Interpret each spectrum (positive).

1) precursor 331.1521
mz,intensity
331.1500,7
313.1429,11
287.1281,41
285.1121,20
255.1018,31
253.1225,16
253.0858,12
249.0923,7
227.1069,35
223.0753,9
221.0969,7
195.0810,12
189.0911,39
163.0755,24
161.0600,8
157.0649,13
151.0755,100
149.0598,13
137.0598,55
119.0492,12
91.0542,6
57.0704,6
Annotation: Ranked ion formulas (unconfirmed): C17H24NaO5+ (84% of fragment height). Fragments with one fitting formula: 151.0755 C9H11O2+, 91.0542 C7H7+, 57.0704 C4H9+. Retention 6.6 min.

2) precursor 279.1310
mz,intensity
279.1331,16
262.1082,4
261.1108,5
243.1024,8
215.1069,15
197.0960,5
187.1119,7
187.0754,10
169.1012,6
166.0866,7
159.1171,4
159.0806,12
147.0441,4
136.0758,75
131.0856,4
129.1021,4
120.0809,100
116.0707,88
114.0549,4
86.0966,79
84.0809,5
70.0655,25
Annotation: Fragments with one fitting formula: 120.0809 C8H10N+, 116.0707 C5H10NO2+, 86.0966 C5H12N+. Retention 0.7 min.

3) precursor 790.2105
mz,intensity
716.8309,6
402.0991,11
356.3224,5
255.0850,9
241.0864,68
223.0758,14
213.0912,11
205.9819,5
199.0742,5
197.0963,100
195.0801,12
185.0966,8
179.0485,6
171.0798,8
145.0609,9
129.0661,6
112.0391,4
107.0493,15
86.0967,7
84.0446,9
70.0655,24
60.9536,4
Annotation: Fragments with one fitting formula: 145.0609 C5H9N2O3+, 107.0493 C7H7O+, 70.0655 C4H8N+. Retention 7.2 min.

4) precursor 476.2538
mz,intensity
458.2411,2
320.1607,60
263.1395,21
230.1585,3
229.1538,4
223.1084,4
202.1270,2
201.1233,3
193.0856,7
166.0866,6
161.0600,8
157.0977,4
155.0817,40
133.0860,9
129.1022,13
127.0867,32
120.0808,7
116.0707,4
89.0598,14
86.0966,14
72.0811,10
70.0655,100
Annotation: Ranked ion formulas (unconfirmed): C28H34N3O4+ (95% of fragment height). Fragments with one fitting formula: 155.0817 C7H11N2O2+, 127.0867 C6H11N2O+, 70.0655 C4H8N+. Retention 5.5 min.

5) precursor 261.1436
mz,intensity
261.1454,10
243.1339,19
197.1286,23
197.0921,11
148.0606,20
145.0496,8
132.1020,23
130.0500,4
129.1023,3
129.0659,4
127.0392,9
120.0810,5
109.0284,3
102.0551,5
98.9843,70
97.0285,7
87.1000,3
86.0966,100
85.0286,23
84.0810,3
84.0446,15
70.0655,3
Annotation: Ion formula probably C11H21N2O5+. Estimated probability 0.78. Retention 1.4 min.

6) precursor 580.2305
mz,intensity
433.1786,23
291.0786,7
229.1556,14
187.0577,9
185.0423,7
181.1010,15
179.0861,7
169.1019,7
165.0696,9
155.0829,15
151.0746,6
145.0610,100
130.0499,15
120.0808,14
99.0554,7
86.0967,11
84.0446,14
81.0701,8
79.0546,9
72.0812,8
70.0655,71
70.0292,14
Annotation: Fragments with one fitting formula: 145.0610 C5H9N2O3+, 130.0499 C5H8NO3+, 70.0655 C4H8N+. Retention 6.9 min.

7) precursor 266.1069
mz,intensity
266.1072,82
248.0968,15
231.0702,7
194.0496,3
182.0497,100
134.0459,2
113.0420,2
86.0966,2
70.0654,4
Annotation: Likely CSc1nc(NCC=C(C)CO)c2[nH]cnc2n1 (C11H15N5OS, [M+H]+). Estimated probability 0.80. Retention 6.2 min.
Chance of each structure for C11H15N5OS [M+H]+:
- 0.80 CSc1nc(NCC=C(C)CO)c2[nH]cnc2n1
- 0.20 something else

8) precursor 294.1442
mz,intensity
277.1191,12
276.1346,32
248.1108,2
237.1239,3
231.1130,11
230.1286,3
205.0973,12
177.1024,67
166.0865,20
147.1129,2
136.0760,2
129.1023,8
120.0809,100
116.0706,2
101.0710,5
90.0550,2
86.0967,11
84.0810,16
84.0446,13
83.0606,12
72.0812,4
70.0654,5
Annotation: Tentatively Gln-Phe, NC(=O)CCC(N)C(=O)NC(Cc1ccccc1)C(=O)O or a related isomer (C14H19N3O4, [M+H]+). Estimated probability 0.52. Retention 2.1 min.
Chance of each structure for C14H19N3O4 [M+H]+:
- 0.42 Gln-Phe, NC(=O)CCC(N)C(=O)NC(Cc1ccccc1)C(=O)O
- 0.03 Phe-Gln, NC(=O)CCC(NC(=O)C(N)Cc1ccccc1)C(=O)O
- 0.55 something else

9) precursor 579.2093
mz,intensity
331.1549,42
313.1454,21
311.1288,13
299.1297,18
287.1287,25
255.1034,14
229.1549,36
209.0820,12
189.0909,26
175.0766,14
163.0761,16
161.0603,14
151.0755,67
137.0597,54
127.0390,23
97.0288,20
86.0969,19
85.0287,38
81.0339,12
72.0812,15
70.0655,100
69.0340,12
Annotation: Mass differences fit C12H20O10 to 255.1034. Fragments with one fitting formula: 151.0755 C9H11O2+, 85.0287 C4H5O2+, 70.0655 C4H8N+. Retention 6.8 min.

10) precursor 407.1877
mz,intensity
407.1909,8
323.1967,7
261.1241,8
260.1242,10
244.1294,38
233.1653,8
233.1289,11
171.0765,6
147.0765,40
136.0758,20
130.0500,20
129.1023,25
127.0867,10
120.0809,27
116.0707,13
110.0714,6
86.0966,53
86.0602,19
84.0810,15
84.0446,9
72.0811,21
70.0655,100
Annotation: Fragments with one fitting formula: 147.0765 C5H11N2O3+, 86.0966 C5H12N+, 70.0655 C4H8N+. Retention 1.2 min.

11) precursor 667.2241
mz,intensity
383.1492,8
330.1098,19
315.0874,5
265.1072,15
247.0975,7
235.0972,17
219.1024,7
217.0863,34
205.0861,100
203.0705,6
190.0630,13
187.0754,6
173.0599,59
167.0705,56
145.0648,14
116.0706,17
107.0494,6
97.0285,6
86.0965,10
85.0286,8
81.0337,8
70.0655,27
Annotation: Fragments with one fitting formula: 116.0706 C5H10NO2+, 86.0965 C5H12N+, 70.0655 C4H8N+. Retention 7.1 min.

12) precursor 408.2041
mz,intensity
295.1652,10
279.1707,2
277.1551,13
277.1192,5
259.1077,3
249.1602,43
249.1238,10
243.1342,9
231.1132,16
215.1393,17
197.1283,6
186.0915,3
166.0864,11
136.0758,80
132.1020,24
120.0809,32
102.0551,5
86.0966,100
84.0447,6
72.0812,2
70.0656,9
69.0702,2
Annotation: Ranked ion formulas (unconfirmed): C20H31N3O4P+ (100% of fragment height). Top candidate: [M+H]+ of C20H30N3O4P. Fragments with one fitting formula: 136.0758 C8H10NO+, 120.0809 C8H10N+, 86.0966 C5H12N+. Retention 5.4 min.

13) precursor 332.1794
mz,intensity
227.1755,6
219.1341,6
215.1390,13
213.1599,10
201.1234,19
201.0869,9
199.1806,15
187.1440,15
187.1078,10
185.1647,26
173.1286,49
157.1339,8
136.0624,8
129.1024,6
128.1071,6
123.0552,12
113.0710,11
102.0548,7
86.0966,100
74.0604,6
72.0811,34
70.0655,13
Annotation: Fragments with one fitting formula: 173.1286 C8H17N2O2+, 86.0966 C5H12N+, 72.0811 C4H10N+. Retention 1.3 min.

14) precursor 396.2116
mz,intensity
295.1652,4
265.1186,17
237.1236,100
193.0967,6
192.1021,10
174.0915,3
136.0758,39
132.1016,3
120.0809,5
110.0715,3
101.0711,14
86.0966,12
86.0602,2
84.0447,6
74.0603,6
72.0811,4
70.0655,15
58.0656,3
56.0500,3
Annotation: Tentatively Thr-Tyr-Ile, CCC(C)C(NC(=O)C(Cc1ccc(O)cc1)NC(=O)C(N)C(C)O)C(=O)O or a related isomer (C19H29N3O6, [M+H]+). Estimated probability 0.52. Retention 4.4 min.

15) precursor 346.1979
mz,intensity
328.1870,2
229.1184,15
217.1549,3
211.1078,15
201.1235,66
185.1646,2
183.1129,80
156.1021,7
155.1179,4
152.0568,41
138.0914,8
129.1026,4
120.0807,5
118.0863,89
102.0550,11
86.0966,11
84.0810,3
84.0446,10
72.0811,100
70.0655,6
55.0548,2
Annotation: Tentatively Glu-Val-Val, CC(C)C(NC(=O)C(NC(=O)C(N)CCC(=O)O)C(C)C)C(=O)O or a related isomer (C15H27N3O6, [M+H]+). Estimated probability 0.59. Retention 1.9 min.
Chance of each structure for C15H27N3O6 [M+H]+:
- 0.59 Glu-Val-Val, CC(C)C(NC(=O)C(NC(=O)C(N)CCC(=O)O)C(C)C)C(=O)O
- 0.41 something else

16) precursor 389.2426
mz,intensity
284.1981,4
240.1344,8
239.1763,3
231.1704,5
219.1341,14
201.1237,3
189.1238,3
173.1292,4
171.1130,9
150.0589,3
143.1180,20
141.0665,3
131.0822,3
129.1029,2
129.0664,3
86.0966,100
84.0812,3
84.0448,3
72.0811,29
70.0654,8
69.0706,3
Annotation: Ranked ion formulas (unconfirmed): C22H33N2O4+ (86% of fragment height). Fragments with one fitting formula: 143.1180 C7H15N2O+, 86.0966 C5H12N+, 72.0811 C4H10N+. Retention 3.7 min.

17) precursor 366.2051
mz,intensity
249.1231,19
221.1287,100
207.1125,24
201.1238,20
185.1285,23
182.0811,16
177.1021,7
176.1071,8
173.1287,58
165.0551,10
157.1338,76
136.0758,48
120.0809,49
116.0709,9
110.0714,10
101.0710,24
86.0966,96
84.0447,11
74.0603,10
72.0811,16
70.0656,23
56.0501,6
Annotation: Fragments with one fitting formula: 173.1287 C8H17N2O2+, 157.1338 C8H17N2O+, 86.0966 C5H12N+. Retention 4.2 min.

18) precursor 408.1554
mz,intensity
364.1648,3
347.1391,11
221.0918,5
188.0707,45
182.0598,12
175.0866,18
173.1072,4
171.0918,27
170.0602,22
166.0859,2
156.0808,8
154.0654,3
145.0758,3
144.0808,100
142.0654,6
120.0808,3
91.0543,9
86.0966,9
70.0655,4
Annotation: Ranked ion formulas (unconfirmed): C22H22N3O5+ (98% of fragment height). Top candidate: [M+H]+ of C22H21N3O5. Fragments with one fitting formula: 171.0918 C11H11N2+, 144.0808 C10H10N+, 86.0966 C5H12N+. Retention 7.3 min.

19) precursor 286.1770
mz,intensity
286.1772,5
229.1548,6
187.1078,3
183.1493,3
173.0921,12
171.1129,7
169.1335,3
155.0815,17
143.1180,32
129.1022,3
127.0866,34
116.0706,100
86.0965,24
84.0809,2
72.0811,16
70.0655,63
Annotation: Tentatively Ala-Val-Pro, CC(N)C(=O)NC(C(=O)N1CCCC1C(=O)O)C(C)C or a related isomer (C13H23N3O4, [M+H]+). Class: Carboxylic acids and derivatives. Estimated probability 0.52. Retention 1.2 min.
Chance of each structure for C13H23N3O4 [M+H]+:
- 0.31 Ala-Val-Pro, CC(N)C(=O)NC(C(=O)N1CCCC1C(=O)O)C(C)C
- 0.04 Val-Ala-Pro, CC(NC(=O)C(N)C(C)C)C(=O)N1CCCC1C(=O)O
- 0.04 CC(C)CC(N)C(=O)NCC(=O)N1CCCC1C(=O)O
- 0.61 something else

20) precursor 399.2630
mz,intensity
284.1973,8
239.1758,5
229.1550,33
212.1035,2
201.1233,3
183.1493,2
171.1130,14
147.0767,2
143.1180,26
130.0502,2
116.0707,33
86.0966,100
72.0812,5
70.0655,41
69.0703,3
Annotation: Ranked ion formulas (unconfirmed): C24H35N2O3+ (90% of fragment height). Fragments with one fitting formula: 116.0707 C5H10NO2+, 86.0966 C5H12N+, 70.0655 C4H8N+. Retention 5.4 min.

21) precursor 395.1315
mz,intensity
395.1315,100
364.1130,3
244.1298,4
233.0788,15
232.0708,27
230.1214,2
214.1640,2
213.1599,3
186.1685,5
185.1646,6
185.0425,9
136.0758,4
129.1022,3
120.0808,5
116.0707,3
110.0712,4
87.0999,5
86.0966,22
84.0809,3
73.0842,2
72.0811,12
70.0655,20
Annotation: Ranked ion formulas (unconfirmed): C15H19N6O7+ (77% of fragment height). Mass differences fit C6H10O5 to 233.0788. Fragments with one fitting formula: 86.0966 C5H12N+, 72.0811 C4H10N+, 70.0655 C4H8N+. Retention 4.6 min.

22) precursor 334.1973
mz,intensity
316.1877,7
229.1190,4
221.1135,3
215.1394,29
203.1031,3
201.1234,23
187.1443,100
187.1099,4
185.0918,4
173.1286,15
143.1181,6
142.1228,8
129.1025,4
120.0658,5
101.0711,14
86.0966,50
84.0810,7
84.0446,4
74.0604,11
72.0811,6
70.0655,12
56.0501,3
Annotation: Tentatively Leu-Thr-Thr, CC(C)CC(N)C(=O)NC(C(=O)NC(C(=O)O)C(C)O)C(C)O or a related isomer (C14H27N3O6, [M+H]+). Estimated probability 0.51. Retention 1.5 min.
Chance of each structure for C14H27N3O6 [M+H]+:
- 0.28 Leu-Thr-Thr, CC(C)CC(N)C(=O)NC(C(=O)NC(C(=O)O)C(C)O)C(C)O
- 0.08 Ile-Thr-Thr, CCC(C)C(N)C(=O)NC(C(=O)NC(C(=O)O)C(C)O)C(C)O
- 0.64 something else

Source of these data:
Source: Bacteroides thetaiotaomicron
MS platform: Q Exactive
Preparation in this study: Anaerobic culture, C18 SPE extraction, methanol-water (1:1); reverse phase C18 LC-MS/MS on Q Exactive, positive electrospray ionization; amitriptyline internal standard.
This injection: extract: C18 SPE, methanol-water (1:1); strain: VPI-5482; medium: PSB; time: 0 h; treatment: Lettuce extract; method: C18 reverse phase, positive mode, Q Exactive
Project: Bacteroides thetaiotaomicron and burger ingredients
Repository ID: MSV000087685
